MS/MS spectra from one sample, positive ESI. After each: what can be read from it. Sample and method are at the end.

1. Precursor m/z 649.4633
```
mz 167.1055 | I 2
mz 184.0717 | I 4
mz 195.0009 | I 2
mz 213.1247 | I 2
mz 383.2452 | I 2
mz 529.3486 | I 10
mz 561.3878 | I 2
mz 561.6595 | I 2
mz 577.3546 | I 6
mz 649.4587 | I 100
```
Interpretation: Low-mass fragments fit 167.1055 C10H15O2+. Retention time: 8.2 min.

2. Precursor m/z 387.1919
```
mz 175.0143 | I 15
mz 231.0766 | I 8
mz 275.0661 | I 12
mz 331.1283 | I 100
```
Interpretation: Tentative composition C21H32KO4+. This ion alone may not settle the call. Retention time: 8.4 min.
Peak assignments: m/z 175.0143 C8H8KO2+; m/z 231.0766 C12H16KO2+; m/z 275.0661 C13H16KO4+; m/z 331.1283 C17H24KO4+ loss of C4H8

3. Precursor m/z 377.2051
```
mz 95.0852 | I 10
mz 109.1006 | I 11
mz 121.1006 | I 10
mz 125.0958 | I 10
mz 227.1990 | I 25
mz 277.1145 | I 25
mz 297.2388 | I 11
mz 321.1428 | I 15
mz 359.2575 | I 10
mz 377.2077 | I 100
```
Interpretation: Precursor loses HPO3 to 297.2388. Low-mass fragments fit 121.1006 C9H13+, 109.1006 C8H13+, 95.0852 C7H11+. Retention time: 9.5 min.

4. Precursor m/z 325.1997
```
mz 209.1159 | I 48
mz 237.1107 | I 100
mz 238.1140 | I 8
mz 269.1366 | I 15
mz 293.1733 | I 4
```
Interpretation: Tentative composition C18H29O5+. This scan alone may not settle the call. Retention time: 9.1 min.
Possible structures for C18H28O5 [M+H]+ (probability): CC(=O)OCC12C(OC(C)=O)CCC(C)(C)C1CCCC21CO1, p=9%; Hymeglusin, CC(=CC(=O)O)C=C(C)CC(C)CCCCC1OC(=O)C1CO, p=5%; none of these, p=86%
Peak assignments: m/z 209.1159 C12H17O3+; m/z 237.1107 C13H17O4+ loss of C5H12O; m/z 269.1366 C14H21O5+ loss of C4H8; m/z 293.1733 C17H25O4+ loss of CH4O

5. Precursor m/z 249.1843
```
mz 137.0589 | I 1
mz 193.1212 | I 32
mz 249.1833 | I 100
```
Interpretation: Likely 3',5'-Bis(tert-butyl)-4'-hydroxyacetophenone, CC(=O)c1cc(C(C)(C)C)c(O)c(C(C)(C)C)c1 (C16H24O2, [M+H]+). Retention time: 9.4 min.
Possible structures for C16H24O2 [M+H]+ (probability): 3',5'-Bis(tert-butyl)-4'-hydroxyacetophenone, CC(=O)c1cc(C(C)(C)C)c(O)c(C(C)(C)C)c1, p=74%; 1-(3,5-ditert-butyl-2-hydroxyphenyl)ethanone, CC(=O)c1cc(C(C)(C)C)cc(C(C)(C)C)c1O, p=3%; 7-tert-butyl-2,2,8-trimethyl-3,4-dihydrochromen-6-ol, Cc1c2c(cc(O)c1C(C)(C)C)CCC(C)(C)O2, p=3%; none of these, p=20%
Peak assignments: m/z 137.0589 C8H9O2+; m/z 193.1212 C12H17O2+ loss of C4H8; m/z 249.1833 precursor

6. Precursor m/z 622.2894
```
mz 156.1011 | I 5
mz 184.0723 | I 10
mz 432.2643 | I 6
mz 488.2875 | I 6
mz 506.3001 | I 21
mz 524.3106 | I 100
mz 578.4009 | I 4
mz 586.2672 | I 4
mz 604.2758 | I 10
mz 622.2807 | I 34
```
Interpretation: Precursor loses H2O to 604.2758, H3PO4 to 524.3106. Low-mass fragments fit 156.1011 C8H14NO2+. Retention time: 9.3 min.

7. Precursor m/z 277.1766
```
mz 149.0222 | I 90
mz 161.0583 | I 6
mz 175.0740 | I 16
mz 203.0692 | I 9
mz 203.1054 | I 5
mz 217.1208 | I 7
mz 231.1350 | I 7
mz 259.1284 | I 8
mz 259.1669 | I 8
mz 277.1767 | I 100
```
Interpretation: The ion is C15H26NaO3+. This ion alone may not settle the call. Retention time: 8.1 min.

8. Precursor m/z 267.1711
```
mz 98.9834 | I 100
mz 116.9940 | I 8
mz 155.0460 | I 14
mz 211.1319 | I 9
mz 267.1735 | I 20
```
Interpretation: Likely Tributyl phosphate, CCCCOP(=O)(OCCCC)OCCCC (C12H27O4P, [M+H]+). Class: Organic phosphoric acids and derivatives. Retention time: 9.3 min.
Possible structures for C12H27O4P [M+H]+ (probability): Tributyl phosphate, CCCCOP(=O)(OCCCC)OCCCC, p=80%; Triisobutyl phosphate, CC(C)COP(=O)(OCC(C)C)OCC(C)C, p=4%; none of these, p=16%
Peak assignments: m/z 98.9834 H4O4P+; m/z 155.0460 C4H12O4P+

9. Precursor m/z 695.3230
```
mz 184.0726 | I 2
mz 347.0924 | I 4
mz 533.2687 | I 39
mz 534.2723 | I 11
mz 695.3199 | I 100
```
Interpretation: Tentative composition C33H52NaO14+. Retention time: 8.2 min.
Peak assignments: m/z 347.0924 C12H20NaO10+; m/z 533.2687 C27H42NaO9+; m/z 695.3199 precursor

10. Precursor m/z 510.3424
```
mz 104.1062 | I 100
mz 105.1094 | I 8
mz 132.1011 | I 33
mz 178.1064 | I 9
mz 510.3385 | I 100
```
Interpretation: [M+H]+ of C28H47NO7; probably LDGCC 18:4, CCC=CCC=CCC=CCC=CCCCCC(=O)OCC(O)COC(OCC[N+](C)(C)C)C(=O)[O-] or a near isomer. Class: Fatty Acyls. Retention time: 8.3 min.
Possible structures for C28H47NO7 [M+H]+ (probability): LDGCC 18:4, CCC=CCC=CCC=CCC=CCCCCC(=O)OCC(O)COC(OCC[N+](C)(C)C)C(=O)[O-], p=77%; none of these, p=23%
Peak assignments: m/z 104.1062 C5H14NO+; m/z 132.1011 C6H14NO2+; m/z 178.1064 C7H16NO4+; m/z 510.3385 precursor

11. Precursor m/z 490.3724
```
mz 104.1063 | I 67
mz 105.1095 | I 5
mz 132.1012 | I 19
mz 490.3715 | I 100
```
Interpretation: [M+H]+ of C26H51NO7; probably LDGCC 16:0, CCCCCCCCCCCCCCCC(=O)OCC(O)COC(OCC[N+](C)(C)C)C(=O)[O-] or a near isomer. Retention time: 9.1 min.
Possible structures for C26H51NO7 [M+H]+ (probability): LDGCC 16:0, CCCCCCCCCCCCCCCC(=O)OCC(O)COC(OCC[N+](C)(C)C)C(=O)[O-], p=84%; none of these, p=16%
Peak assignments: m/z 104.1063 C5H14NO+; m/z 132.1012 C6H14NO2+; m/z 490.3715 precursor

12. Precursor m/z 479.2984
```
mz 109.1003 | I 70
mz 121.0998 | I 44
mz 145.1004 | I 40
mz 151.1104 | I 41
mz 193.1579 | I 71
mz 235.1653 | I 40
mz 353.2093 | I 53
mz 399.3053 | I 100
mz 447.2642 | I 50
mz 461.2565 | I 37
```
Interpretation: Low-mass fragments fit 151.1104 C10H15O+, 145.1004 C11H13+, 121.0998 C9H13+, 109.1003 C8H13+. Retention time: 9.4 min.

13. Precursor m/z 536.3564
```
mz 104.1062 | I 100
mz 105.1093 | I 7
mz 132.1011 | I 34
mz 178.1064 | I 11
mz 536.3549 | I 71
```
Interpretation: [M+H]+ of C30H49NO7; a weak lead is LDGCC 20:5, CCC=CCC=CCC=CCC=CCC=CCCCC(=O)OCC(O)COC(OCC[N+](C)(C)C)C(=O)[O-] or something close to it. This scan alone may not settle the call. Retention time: 8.6 min.
Possible structures for C30H49NO7 [M+H]+ (probability): LDGCC 20:5, CCC=CCC=CCC=CCC=CCC=CCCCC(=O)OCC(O)COC(OCC[N+](C)(C)C)C(=O)[O-], p=11%; none of these, p=89%
Peak assignments: m/z 104.1062 C5H14NO+; m/z 132.1011 C6H14NO2+; m/z 178.1064 C7H16NO4+; m/z 536.3549 precursor

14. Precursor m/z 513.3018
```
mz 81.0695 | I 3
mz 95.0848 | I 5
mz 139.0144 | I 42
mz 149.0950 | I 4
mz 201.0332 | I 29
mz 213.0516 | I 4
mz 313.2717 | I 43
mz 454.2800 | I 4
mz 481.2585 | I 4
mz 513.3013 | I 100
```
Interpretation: Low-mass fragments fit 149.0950 C10H13O+, 95.0848 C7H11+, 81.0695 C6H9+. Retention time: 9.2 min.

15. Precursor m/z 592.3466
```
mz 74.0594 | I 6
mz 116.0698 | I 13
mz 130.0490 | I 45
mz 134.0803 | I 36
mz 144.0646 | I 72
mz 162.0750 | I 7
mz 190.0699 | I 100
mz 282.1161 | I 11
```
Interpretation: Formula candidates: C32H50NO9+ (score 0.81, explains 90%). Assuming C32H50NO9+: fragments: 282.1161 C10H20NO8+, 190.0699 C7H12NO5+, 162.0750 C6H12NO4+. Retention time: 8.9 min.

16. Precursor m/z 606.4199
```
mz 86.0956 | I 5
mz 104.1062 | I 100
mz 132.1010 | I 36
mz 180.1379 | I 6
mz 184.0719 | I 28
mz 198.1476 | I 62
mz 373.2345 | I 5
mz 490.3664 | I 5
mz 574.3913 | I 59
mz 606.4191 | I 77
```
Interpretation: Precursor loses CH4O to 574.3913. Low-mass fragments fit 132.1010 C6H14NO2+, 104.1062 C5H14NO+, 86.0956 C5H12N+. Often a marker: 104.1062 (choline); isomers are possible. Retention time: 9.5 min.

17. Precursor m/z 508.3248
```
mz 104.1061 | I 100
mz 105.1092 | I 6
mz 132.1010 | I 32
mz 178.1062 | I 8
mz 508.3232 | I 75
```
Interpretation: [M+H]+ of C28H45NO7; probably CCC=CCC=CCC=CCC=CCC=CCC(=O)OCC(O)COC(OCC[N+](C)(C)C)C(=O)[O-] or a near isomer. Retention time: 8.1 min.
Possible structures for C28H45NO7 [M+H]+ (probability): CCC=CCC=CCC=CCC=CCC=CCC(=O)OCC(O)COC(OCC[N+](C)(C)C)C(=O)[O-], p=71%; none of these, p=29%
Peak assignments: m/z 104.1061 C5H14NO+; m/z 132.1010 C6H14NO2+; m/z 178.1062 C7H16NO4+; m/z 508.3232 precursor

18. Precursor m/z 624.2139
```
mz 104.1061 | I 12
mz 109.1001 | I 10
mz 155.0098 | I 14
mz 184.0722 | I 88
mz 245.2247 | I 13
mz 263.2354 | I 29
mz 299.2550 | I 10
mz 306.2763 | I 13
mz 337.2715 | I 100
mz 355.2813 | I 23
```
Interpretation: Low-mass fragments fit 109.1001 C8H13+, 104.1061 C5H14NO+. Retention time: 8.7 min.

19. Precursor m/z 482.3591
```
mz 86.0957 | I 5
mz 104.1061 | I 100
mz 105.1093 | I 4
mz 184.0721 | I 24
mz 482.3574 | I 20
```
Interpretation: Likely the lipid LPC O-16:0 (C24H52NO6P, [M+H]+). Retention time: 9.5 min.
Peak assignments: m/z 86.0957 C5H12N+; m/z 104.1061 C5H14NO+; m/z 184.0721 C5H15NO4P+; m/z 482.3574 precursor

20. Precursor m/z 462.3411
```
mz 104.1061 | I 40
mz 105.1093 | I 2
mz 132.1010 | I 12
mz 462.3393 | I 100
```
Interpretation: [M+H]+ of C24H47NO7; a weak lead is LDGCC 14:0, CCCCCCCCCCCCCC(=O)OCC(O)COC(OCC[N+](C)(C)C)C(=O)[O-] or something close to it. Retention time: 8.7 min.
Possible structures for C24H47NO7 [M+H]+ (probability): LDGCC 14:0, CCCCCCCCCCCCCC(=O)OCC(O)COC(OCC[N+](C)(C)C)C(=O)[O-], p=63%; none of these, p=37%
Peak assignments: m/z 104.1061 C5H14NO+; m/z 132.1010 C6H14NO2+; m/z 462.3393 precursor

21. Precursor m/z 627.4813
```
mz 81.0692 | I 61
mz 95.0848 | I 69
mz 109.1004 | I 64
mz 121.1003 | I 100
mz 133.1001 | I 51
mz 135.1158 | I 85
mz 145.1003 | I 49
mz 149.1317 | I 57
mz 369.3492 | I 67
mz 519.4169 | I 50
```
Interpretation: Likely formula C36H66O8 ([M+H]+, ion C36H67O8+). Retention time: 8.2 min.
Peak assignments: m/z 81.0692 C6H9+; m/z 95.0848 C7H11+; m/z 109.1004 C8H13+; m/z 121.1003 C9H13+; m/z 133.1001 C10H13+; m/z 135.1158 C10H15+; m/z 145.1003 C11H13+; m/z 149.1317 C11H17+

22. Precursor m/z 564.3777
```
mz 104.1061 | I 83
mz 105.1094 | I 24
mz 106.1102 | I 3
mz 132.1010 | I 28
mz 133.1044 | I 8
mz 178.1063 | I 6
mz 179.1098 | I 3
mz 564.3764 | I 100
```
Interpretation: Low-mass fragments fit 132.1010 C6H14NO2+, 104.1061 C5H14NO+. Often a marker: 104.1061 (choline); isomers are possible. Formula candidates: C34H50N3O4+ (score 0.26, explains 55%). Retention time: 8.8 min.

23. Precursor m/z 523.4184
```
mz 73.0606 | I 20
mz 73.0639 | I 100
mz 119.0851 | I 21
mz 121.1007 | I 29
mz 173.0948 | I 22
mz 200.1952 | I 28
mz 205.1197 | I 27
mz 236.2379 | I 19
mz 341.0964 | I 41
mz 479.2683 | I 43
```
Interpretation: Low-mass fragments fit 121.1007 C9H13+, 119.0851 C9H11+, 73.0639 C4H9O+. Retention time: 8.3 min.

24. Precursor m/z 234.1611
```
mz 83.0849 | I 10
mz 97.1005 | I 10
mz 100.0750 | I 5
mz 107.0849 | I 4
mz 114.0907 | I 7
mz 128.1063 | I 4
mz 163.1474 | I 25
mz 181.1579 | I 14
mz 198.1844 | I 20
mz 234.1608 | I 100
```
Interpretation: Tentative composition C12H25ClNO+. Retention time: 8.7 min.
Peak assignments: m/z 83.0849 C6H11+; m/z 97.1005 C7H13+; m/z 100.0750 C5H10NO+; m/z 107.0849 C8H11+; m/z 114.0907 C6H12NO+; m/z 128.1063 C7H14NO+; m/z 198.1844 C12H24NO+ loss of HCl; m/z 234.1608 precursor

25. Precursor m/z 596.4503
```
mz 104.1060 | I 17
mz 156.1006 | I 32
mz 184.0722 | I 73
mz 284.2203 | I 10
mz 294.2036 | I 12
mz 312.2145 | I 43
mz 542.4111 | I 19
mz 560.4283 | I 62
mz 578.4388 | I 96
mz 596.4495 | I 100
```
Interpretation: Precursor loses H2O to 578.4388, 2 H2O to 560.4283. Low-mass fragments fit 156.1006 C8H14NO2+, 104.1060 C5H14NO+. Often a marker: 104.1060 (choline); isomers are possible. Retention time: 8.5 min.

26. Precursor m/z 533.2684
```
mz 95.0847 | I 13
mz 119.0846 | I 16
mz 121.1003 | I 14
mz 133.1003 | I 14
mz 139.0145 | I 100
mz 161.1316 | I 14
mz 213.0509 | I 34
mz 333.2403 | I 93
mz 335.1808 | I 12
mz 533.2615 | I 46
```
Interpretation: Low-mass fragments fit 161.1316 C12H17+, 133.1003 C10H13+, 121.1003 C9H13+, 119.0846 C9H11+, 95.0847 C7H11+. Formula candidates: C26H46O7PS+ (score 0.08, explains 100%). Retention time: 8.4 min.

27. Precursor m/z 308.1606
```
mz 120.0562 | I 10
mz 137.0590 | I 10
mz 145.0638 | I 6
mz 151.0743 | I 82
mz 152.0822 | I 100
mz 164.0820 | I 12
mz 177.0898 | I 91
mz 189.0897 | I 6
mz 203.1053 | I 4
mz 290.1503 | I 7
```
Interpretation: Low-mass fragments fit 151.0743 C9H11O2+, 137.0590 C8H9O2+. Retention time: 8.2 min.

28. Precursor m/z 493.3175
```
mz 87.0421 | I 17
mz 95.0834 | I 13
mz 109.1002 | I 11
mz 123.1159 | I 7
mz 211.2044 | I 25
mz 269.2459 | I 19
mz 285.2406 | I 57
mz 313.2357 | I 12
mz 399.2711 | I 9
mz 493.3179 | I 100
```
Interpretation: Low-mass fragments fit 123.1159 C9H15+, 109.1002 C8H13+. Formula candidates: C25H49O7S+ (score 0.19, explains 65%). Retention time: 8.9 min.

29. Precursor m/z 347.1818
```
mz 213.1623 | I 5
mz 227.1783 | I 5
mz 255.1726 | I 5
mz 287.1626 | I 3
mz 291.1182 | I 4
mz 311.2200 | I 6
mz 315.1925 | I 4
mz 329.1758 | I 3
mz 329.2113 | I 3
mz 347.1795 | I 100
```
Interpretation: Tentative composition C18H28NaO5+. Retention time: 9.1 min.
Peak assignments: m/z 213.1623 C16H21+; m/z 227.1783 C17H23+; m/z 255.1726 C18H23O+ loss of H5NaO4; m/z 287.1626 C18H23O3+ loss of H5NaO2; m/z 291.1182 C14H20NaO5+ loss of C4H8; m/z 347.1795 precursor

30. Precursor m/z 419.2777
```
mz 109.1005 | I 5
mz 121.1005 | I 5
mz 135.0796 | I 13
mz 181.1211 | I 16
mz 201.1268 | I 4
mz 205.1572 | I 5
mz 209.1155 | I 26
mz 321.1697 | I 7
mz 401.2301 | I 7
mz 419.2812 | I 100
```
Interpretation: Formula candidates: C25H39O5+ (score 0.81, explains 81%). Assuming C25H39O5+: main product ions: 209.1155 C12H17O3+, 205.1572 C14H21O+, 201.1268 C14H17O+, 181.1211 C11H17O2+, 135.0796 C9H11O+, 121.1005 C9H13+, 109.1005 C8H13+. Retention time: 9.1 min.

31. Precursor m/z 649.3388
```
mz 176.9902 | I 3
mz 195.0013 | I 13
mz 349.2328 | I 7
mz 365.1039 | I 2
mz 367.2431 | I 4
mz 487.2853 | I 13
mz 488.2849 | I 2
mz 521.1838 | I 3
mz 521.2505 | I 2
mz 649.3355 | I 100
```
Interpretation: Likely formula C29H54O14 ([M+Na]+, ion C29H54NaO14+). Retention time: 8.4 min.
Peak assignments: m/z 349.2328 C19H34NaO4+; m/z 365.1039 C12H22NaO11+; m/z 367.2431 C19H36NaO5+; m/z 487.2853 C23H44NaO9+; m/z 649.3355 precursor

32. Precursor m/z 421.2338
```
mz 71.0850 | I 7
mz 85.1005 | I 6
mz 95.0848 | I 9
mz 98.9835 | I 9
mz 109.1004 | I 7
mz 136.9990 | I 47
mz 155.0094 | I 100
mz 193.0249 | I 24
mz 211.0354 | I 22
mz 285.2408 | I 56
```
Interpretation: Likely the lipid LPG 14:0 (C20H41O9P, [M+H-2H2O]+). Retention time: 9.2 min.
Peak assignments: m/z 71.0850 C5H11+; m/z 85.1005 C6H13+; m/z 95.0848 C7H11+; m/z 98.9835 H4O4P+; m/z 109.1004 C8H13+; m/z 136.9990 C3H6O4P+; m/z 155.0094 C3H8O5P+; m/z 193.0249 C6H10O5P+; m/z 211.0354 C6H12O6P+; m/z 285.2408 C17H33O3+

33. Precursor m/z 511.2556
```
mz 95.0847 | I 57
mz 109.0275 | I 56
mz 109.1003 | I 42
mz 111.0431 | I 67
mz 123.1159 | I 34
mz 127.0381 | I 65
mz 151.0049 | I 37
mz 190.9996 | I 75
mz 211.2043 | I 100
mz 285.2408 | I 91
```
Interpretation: A weak lead: SQMG 14:0, C23H44O11S, [M+H-H2O]+. Retention time: 9.0 min.
Peak assignments: m/z 95.0847 C7H11+; m/z 109.0275 C6H5O2+; m/z 109.1003 C8H13+; m/z 111.0431 C6H7O2+; m/z 123.1159 C9H15+; m/z 127.0381 C6H7O3+; m/z 151.0049 C4H7O4S+; m/z 190.9996 C6H7O5S+; m/z 211.2043 C14H27O+; m/z 285.2408 C17H33O3+

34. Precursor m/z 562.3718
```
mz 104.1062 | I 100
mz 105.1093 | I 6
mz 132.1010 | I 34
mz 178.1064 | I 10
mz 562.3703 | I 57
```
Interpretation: [M+H]+ of C32H51NO7; a weak lead is LDGCC 22:6, CCC=CCC=CCC=CCC=CCC=CCC=CCCC(=O)OCC(O)COC(OCC[N+](C)(C)C)C(=O)[O-] or something close to it. Retention time: 8.8 min.
Possible structures for C32H51NO7 [M+H]+ (probability): LDGCC 22:6, CCC=CCC=CCC=CCC=CCC=CCC=CCCC(=O)OCC(O)COC(OCC[N+](C)(C)C)C(=O)[O-], p=66%; CCC=CCC=CCC=CCC=CCC=CCC=CCCC(=O)OC(CO)COC(OCC[N+](C)(C)C)C(=O)[O-] (in silico), p=3%; none of these, p=31%
Peak assignments: m/z 104.1062 C5H14NO+; m/z 132.1010 C6H14NO2+; m/z 178.1064 C7H16NO4+; m/z 562.3703 precursor

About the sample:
Source given for the study: environmental samples
Acquired on: LTQ Orbitrap Elite
Sample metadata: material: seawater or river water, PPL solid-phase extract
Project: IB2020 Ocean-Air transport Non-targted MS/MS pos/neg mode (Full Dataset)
